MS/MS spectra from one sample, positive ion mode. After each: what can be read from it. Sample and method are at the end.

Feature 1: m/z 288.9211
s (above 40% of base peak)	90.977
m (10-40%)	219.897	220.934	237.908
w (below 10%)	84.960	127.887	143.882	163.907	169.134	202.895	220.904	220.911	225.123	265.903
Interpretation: Reads as inorganic or metal-containing ion. Retention 1.0 min.

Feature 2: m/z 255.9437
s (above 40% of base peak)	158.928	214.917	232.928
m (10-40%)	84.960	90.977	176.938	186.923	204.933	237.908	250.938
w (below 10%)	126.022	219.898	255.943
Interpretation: Reads as inorganic or metal-containing ion. Retention 1.1 min.

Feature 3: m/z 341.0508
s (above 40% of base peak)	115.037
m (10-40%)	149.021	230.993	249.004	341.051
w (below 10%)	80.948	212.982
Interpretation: [M+Na]+ of C9H18O10S; probably O=S(=O)(O)CC1OC(OCC(O)CO)C(O)C(O)C1O or a near isomer. Class: Glycerolipids. Retention 0.7 min.
Peak formulas, by exact mass: 115.037 C3H8NaO3+ | 249.004 C6H10NaO7S+ loss of C3H8O3 | 341.051 C9H18NaO10S+ (precursor)
Structure candidates for C9H18O10S [M+Na]+, most likely first: 0.71 O=S(=O)(O)CC1OC(OCC(O)CO)C(O)C(O)C1O | 0.13 O=S(=O)(O)CC1OC(OC(CO)CO)C(O)C(O)C1O | 0.16 not listed

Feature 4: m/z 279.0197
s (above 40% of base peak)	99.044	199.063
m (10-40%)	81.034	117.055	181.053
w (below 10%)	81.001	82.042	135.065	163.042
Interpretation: Ion formula probably C6H15O8S2+. Retention 0.7 min.
Peak formulas, by exact mass: 81.034 C5H5O+ loss of CH10O7S2 | 99.044 C5H7O2+ loss of CH8O6S2 | 117.055 C5H9O3+ loss of CH6O5S2 | 181.053 C6H13O4S+ loss of H2O4S | 199.063 C6H15O5S+ loss of SO3

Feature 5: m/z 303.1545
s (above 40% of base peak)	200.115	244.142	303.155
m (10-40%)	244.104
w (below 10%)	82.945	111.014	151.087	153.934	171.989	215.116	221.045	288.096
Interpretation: Ion formula probably C13H23N2O6+. Class: Carboxylic acids and derivatives. Retention 0.7 min.
Peak formulas, by exact mass: 151.087 C8H11N2O+ loss of C5H12O5 | 303.155 C13H23N2O6+ (precursor)
Structure candidates for C13H22N2O6 [M+H]+, most likely first: 0.11 Palythinol, COC1=C(NC(C)CO)CC(O)(CO)CC1=NCC(=O)O | 0.06 aplysiapalythine A, COC1=C(NCC(=O)O)CC(O)(CO)CC1=NCC(C)O | 0.05 CNC1=C(OC)C(=NC(C(=O)O)C(C)O)CC(O)(CO)C1 | 0.78 not listed

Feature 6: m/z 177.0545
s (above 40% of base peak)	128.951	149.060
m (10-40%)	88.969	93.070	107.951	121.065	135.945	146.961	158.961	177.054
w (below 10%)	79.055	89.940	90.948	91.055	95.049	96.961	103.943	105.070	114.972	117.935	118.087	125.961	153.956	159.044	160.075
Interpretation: Ion formula probably C10H9O3+. Some main peaks are unassigned, so the spectrum may be mixed. Retention 0.9 min.

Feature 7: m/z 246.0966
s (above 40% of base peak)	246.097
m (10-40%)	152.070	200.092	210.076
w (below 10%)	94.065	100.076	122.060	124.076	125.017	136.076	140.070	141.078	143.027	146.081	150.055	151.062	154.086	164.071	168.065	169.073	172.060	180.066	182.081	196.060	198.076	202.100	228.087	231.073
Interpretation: [M+H]+ of C10H15NO6; best candidate, uncertain: Mycosporine glycine, COC1=C(NCC(=O)O)CC(O)(CO)CC1=O. Class: Carboxylic acids and derivatives. Retention 0.7 min.
Peak formulas, by exact mass: 94.065 C6H8N+ loss of C4H8O6 | 100.076 C5H10NO+ loss of C5H6O5 | 122.060 C7H8NO+ loss of C3H8O5 | 124.076 C7H10NO+ loss of C3H6O5 | 136.076 C8H10NO+ loss of C2H6O5 | 140.070 C7H10NO2+ loss of C3H6O4 | 146.081 C6H12NO3+ loss of C4H4O3 | 150.055 C8H8NO2+ loss of C2H8O4 | 152.070 C8H10NO2+ loss of C2H6O4 | 154.086 C8H12NO2+ loss of C2H4O4 | 164.071 C9H10NO2+ loss of CH6O4 | 168.065 C8H10NO3+ loss of C2H6O3 | 172.060 C7H10NO4+ loss of C3H6O2 | 180.066 C9H10NO3+ loss of CH6O3 | 182.081 C9H12NO3+ loss of CH2O2 + H2O | 196.060 C9H10NO4+ loss of CH6O2 | 198.076 C9H12NO4+ loss of CH4O2 | 200.092 C9H14NO4+ loss of CH2O2 | 210.076 C10H12NO4+ loss of 2 H2O | 228.087 C10H14NO5+ loss of H2O | 246.097 C10H16NO6+ (precursor)
Structure candidates for C10H15NO6 [M+H]+, most likely first: 0.53 Mycosporine glycine, COC1=C(NCC(=O)O)CC(O)(CO)CC1=O | 0.47 not listed

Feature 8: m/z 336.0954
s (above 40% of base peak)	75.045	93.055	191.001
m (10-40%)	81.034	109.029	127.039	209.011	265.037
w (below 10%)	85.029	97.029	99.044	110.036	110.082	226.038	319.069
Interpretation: [M+NH4]+ of C9H18O10S; a weak lead is O=S(=O)(O)CC1OC(OCC(O)CO)C(O)C(O)C1O or something close to it. Class: Glycerolipids. Retention 0.7 min.
Peak formulas, by exact mass: 75.045 C3H7O2+ | 81.034 C5H5O+ | 85.029 C4H5O2+ | 93.055 C3H9O3+ | 97.029 C5H5O2+ | 99.044 C5H7O2+ | 109.029 C6H5O2+ | 127.039 C6H7O3+ | 191.001 C6H7O5S+ loss of C3H15NO5 | 209.011 C6H9O6S+ loss of C3H13NO4 | 265.037 C9H13O7S+ loss of H9NO3
Structure candidates for C9H18O10S [M+NH4]+, most likely first: 0.68 O=S(=O)(O)CC1OC(OCC(O)CO)C(O)C(O)C1O | 0.09 O=S(=O)(O)CC1OC(OC(CO)CO)C(O)C(O)C1O | 0.23 not listed

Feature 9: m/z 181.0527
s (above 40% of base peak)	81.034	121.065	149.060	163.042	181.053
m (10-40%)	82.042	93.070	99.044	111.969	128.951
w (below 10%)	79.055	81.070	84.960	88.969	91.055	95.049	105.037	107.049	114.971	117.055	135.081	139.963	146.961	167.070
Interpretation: Ion formula probably C6H13O4S+. This spectrum alone may not be enough to confirm it. Retention 0.8 min.

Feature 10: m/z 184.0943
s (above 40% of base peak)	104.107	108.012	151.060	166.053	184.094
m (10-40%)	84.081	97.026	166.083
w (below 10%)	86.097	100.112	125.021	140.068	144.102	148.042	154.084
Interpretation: Ion C7H15NNaO3+, likely [M+Na]+ of C7H15NO3; structure open. Class: Carboxylic acids and derivatives. Retention 0.6 min.
Peak formulas, by exact mass: 84.081 C5H10N+ loss of C2H5NaO3 | 97.026 C3H6NaO2+ loss of C4H9NO | 100.112 C6H14N+ loss of CHNaO3 | 104.107 C5H14NO+ loss of C2HNaO2 | 125.021 C4H6NaO3+ loss of C3H9N | 140.068 C5H11NNaO2+ loss of C2H4O | 154.084 C6H13NNaO2+ loss of CH2O | 166.083 C7H13NNaO2+ loss of H2O | 184.094 C7H15NNaO3+ (precursor)

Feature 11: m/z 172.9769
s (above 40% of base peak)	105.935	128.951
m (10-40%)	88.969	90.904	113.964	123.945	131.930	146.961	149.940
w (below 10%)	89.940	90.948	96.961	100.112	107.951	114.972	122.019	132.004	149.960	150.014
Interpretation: Reads as inorganic or metal-containing ion. Retention 0.8 min.

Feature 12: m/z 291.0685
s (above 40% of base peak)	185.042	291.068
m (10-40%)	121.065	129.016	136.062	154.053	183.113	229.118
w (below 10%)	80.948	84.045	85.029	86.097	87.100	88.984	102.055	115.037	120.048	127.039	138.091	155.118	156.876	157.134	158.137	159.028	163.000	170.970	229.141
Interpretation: Ion C9H16NaO9+, likely [M+Na]+ of C9H16O9; structure open. Retention 0.7 min.

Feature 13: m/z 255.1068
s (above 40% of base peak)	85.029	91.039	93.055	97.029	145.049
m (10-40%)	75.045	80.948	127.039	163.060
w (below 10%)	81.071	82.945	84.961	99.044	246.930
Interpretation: [M+H]+ of C9H18O8; a weak lead is OCC(O)COC1OC(CO)C(O)C(O)C1O or something close to it. Retention 0.7 min.
Peak formulas, by exact mass: 75.045 C3H7O2+ loss of C6H12O6 | 81.071 C6H9+ loss of C3H10O8 | 85.029 C4H5O2+ loss of C5H14O6 | 91.039 C3H7O3+ loss of C6H12O5 | 93.055 C3H9O3+ loss of C6H10O5 | 97.029 C5H5O2+ loss of C4H14O6 | 99.044 C5H7O2+ loss of C4H12O6 | 127.039 C6H7O3+ loss of C3H12O5 | 145.049 C6H9O4+ loss of C3H10O4 | 163.060 C6H11O5+ loss of C3H8O3
Structure candidates for C9H18O8 [M+H]+, most likely first: 0.51 OCC(O)COC1OC(CO)C(O)C(O)C1O | 0.23 2-(alpha-galactosyl)glycerol, OCC(CO)OC1OC(CO)C(O)C(O)C1O | 0.03 OCC(O)COC1(O)COC(C(O)CO)C1O | 0.23 not listed

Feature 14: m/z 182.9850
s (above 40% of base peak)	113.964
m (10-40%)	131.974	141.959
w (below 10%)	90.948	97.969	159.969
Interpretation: Reads as inorganic or metal-containing ion. Retention 0.9 min.

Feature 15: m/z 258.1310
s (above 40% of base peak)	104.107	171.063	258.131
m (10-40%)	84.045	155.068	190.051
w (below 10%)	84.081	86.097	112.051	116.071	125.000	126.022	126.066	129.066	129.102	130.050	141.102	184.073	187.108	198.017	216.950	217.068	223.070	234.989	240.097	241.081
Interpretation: Fragments with one fitting formula: 126.066 C5H8N3O+, 112.051 C4H6N3O+, 104.107 C5H14NO+. No formula scored well. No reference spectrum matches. Retention 0.6 min.

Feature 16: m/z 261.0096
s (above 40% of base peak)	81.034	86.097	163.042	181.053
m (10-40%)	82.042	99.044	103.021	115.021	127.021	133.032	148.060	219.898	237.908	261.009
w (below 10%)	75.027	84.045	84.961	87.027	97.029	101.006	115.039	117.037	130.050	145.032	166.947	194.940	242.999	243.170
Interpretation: Neutral losses: SO3 to 181.053. No formula scored well. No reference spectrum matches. Retention 0.8 min.

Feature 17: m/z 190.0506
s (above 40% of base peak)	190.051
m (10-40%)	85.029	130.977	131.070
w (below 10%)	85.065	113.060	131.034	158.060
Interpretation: Ion formula probably C5H13NNaO3S+. Retention 0.6 min.
Peak formulas, by exact mass: 85.029 C4H5O2+ loss of CH8NNaOS | 130.977 C2H4NaO3S+ loss of C3H9N | 190.051 C5H13NNaO3S+ (precursor)
Structure candidates for C5H13NO3S [M+Na]+, most likely first: 0.25 trimethyl(2-sulfoethyl)azanium, C[N+](C)(C)CCS(=O)(=O)[O-] | 0.05 2-(propylamino)ethanesulfonic acid, CCCNCCS(=O)(=O)O | 0.70 not listed

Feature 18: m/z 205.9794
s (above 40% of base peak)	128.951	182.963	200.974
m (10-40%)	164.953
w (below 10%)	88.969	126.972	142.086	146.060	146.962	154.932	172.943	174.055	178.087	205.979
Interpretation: Reads as inorganic or metal-containing ion. Retention 0.7 min.

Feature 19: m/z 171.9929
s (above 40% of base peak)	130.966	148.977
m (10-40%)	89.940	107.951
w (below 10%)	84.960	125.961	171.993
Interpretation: Reads as inorganic or metal-containing ion. Retention 1.2 min.

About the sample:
Organism: Stachytarpheta cayennensis
MS platform: Q Exactive
Sample: extract: methanol-water (4:1); method: C18 reverse phase, positive mode, Q Exactive; material: plant; latitude and longitude as deposited: 21.64 N, 158.07 W
Study: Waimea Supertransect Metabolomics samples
